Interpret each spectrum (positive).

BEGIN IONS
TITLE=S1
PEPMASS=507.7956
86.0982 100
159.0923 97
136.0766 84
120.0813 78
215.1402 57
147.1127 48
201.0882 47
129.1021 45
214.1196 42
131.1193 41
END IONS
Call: Low-mass fragments fit 159.0923 C10H11N2+, 131.1193 C6H15N2O+. Commonly read as 159.0923 (tryptophan immonium), though other structures fit. Eluted at 192 s.

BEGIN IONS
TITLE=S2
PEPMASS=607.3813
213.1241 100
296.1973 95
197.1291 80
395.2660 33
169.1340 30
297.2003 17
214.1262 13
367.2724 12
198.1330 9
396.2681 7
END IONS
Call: [M+H]+ of C30H50N6O7; a weak lead is CC(C)C(NC(=O)C1CCCN1)C(=O)NC(C(=O)NC(C(=O)N1CCCC1C(=O)N1CCCC1C(=O)O)C(C)C)C(C)C or something close to it. Class: Polypeptides. Eluted at 186 s.
Peak formulas, by exact mass: 395.2660 = C20H35N4O4+ | 213.1241 = C10H17N2O3+ | 197.1291 = C10H17N2O2+ | 169.1340 = C9H17N2O+
Possible structures for C30H50N6O7 [M+H]+ (probability): CC(C)C(NC(=O)C1CCCN1)C(=O)NC(C(=O)NC(C(=O)N1CCCC1C(=O)N1CCCC1C(=O)O)C(C)C)C(C)C: 64% | CC(C)C(N)C(=O)N1CCCC1C(=O)NC(C(=O)NC(C(=O)N1CCCC1C(=O)N1CCCC1C(=O)O)C(C)C)C(C)C (in silico): 4% | other: 32%

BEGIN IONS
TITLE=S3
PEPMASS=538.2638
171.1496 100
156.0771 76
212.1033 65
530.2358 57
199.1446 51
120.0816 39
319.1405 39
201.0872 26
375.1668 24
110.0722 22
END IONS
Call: Low-mass fragments fit 156.0771 C6H10N3O2+. Eluted at 188 s.

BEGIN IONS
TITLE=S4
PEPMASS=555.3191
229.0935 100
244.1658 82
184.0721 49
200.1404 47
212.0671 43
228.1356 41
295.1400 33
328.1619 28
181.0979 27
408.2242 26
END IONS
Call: Not annotated. Eluted at 185 s.

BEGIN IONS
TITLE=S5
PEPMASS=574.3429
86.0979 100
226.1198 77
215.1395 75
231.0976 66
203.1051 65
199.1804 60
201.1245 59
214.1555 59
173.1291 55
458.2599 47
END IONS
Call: Likely formula C26H47N5O9 ([M+H]+, ion C26H48N5O9+). This scan alone may not settle the call. Eluted at 185 s.
Peak formulas, by exact mass: 231.0976 = C7H13N5O4+• | 226.1198 = C10H16N3O3+ | 215.1395 = C10H19N2O3+ | 214.1555 = C10H20N3O2+ | 201.1245 = C9H17N2O3+ | 173.1291 = C8H17N2O2+ | 86.0979 = C5H12N+

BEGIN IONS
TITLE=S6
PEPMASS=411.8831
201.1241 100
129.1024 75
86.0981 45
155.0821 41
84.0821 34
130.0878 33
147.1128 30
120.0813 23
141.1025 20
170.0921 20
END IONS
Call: Low-mass fragments fit 155.0821 C7H11N2O2+, 147.1128 C6H15N2O2+. Eluted at 190 s.

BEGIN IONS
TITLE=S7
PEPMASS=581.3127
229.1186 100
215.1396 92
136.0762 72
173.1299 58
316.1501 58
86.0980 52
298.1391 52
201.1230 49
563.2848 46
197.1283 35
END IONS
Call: Unassigned. Eluted at 192 s.

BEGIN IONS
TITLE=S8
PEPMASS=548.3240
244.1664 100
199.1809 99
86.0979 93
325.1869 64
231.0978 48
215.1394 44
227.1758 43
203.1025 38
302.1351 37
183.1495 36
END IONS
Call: Unassigned. Eluted at 190 s.

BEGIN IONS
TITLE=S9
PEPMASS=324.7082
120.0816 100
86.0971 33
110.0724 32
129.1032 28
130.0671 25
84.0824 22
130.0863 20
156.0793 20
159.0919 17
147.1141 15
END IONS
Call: Low-mass fragments fit 86.0971 C5H12N+. Commonly read as 86.0971 (leucine or isoleucine immonium), though other structures fit. Eluted at 184 s.

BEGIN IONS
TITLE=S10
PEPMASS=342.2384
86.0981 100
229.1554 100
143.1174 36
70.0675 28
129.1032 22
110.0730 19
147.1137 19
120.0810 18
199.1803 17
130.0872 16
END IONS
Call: Tentative composition C17H32N3O4+. Eluted at 186 s.
Peak formulas, by exact mass: 229.1554 = C11H21N2O3+ | 147.1137 = C6H15N2O2+ | 130.0872 = C6H12NO2+
Possible structures for C17H31N3O4 [M+H]+ (probability): diprotin A, CCC(C)C(N)C(=O)N1CCCC1C(=O)NC(C(=O)O)C(C)CC: 16% | Leu-Leu-Pro, CC(C)CC(N)C(=O)NC(CC(C)C)C(=O)N1CCCC1C(=O)O: 9% | Leu-Ile-Pro, CCC(C)C(NC(=O)C(N)CC(C)C)C(=O)N1CCCC1C(=O)O: 4% | Leu-Pro-Ile, CCC(C)C(NC(=O)C1CCCN1C(=O)C(N)CC(C)C)C(=O)O: 4% | Ile-Leu-Pro, CCC(C)C(N)C(=O)NC(CC(C)C)C(=O)N1CCCC1C(=O)O: 4% | other: 63%

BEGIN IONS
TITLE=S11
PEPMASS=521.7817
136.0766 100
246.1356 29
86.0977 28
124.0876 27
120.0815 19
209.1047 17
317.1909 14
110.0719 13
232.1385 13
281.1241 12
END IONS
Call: Low-mass fragments fit 124.0876 C6H10N3+, 110.0719 C5H8N3+. Eluted at 190 s.

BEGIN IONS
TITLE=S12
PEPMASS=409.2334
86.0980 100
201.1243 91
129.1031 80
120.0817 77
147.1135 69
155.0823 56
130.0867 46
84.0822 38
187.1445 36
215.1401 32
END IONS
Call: Low-mass fragments fit 155.0823 C7H11N2O2+, 147.1135 C6H15N2O2+, 130.0867 C6H12NO2+. Eluted at 189 s.

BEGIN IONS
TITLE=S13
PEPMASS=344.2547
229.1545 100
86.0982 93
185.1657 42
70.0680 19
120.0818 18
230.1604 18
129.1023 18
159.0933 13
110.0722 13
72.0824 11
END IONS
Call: Ion formula C17H34N3O4+; adduct and structure open. This scan alone may not settle the call. Eluted at 187 s.

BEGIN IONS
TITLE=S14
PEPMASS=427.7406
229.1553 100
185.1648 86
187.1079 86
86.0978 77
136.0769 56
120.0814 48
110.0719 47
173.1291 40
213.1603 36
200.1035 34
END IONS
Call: Low-mass fragments fit 110.0719 C5H8N3+. Commonly read as 110.0719 (histidine immonium), though other structures fit. Eluted at 192 s.

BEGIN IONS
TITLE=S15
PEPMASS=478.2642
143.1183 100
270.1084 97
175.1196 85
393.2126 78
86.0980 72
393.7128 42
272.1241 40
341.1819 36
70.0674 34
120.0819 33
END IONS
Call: Unknown. Eluted at 185 s.

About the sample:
Source: Mus musculus
MS platform: impact
Method: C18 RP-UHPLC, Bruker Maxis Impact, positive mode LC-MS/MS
